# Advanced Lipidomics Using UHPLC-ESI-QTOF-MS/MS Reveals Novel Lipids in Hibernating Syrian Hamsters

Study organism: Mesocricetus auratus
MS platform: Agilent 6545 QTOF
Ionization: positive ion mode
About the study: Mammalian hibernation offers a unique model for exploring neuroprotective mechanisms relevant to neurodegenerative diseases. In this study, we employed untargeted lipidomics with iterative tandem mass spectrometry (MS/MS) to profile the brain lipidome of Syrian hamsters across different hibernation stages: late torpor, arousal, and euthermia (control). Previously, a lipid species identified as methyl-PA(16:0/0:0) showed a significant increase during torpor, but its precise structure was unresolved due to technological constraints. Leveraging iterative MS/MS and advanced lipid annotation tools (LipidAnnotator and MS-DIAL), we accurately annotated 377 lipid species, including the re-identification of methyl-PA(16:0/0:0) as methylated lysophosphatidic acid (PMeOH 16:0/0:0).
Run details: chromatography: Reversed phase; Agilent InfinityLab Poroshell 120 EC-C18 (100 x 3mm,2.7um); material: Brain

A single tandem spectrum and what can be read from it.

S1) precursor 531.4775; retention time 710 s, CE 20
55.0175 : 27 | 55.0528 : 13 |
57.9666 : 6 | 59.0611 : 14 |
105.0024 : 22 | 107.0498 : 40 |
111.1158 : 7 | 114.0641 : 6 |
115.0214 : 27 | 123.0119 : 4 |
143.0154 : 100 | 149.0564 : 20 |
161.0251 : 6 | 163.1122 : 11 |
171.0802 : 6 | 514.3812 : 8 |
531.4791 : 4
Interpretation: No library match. No confident formula. Small ions: 114.0641 C4H8N3O+, 111.1158 C8H15+, 59.0611 C2H7N2+, 55.0528 C4H7+, 55.0175 C3H3O+. The spectrum may be mixed.
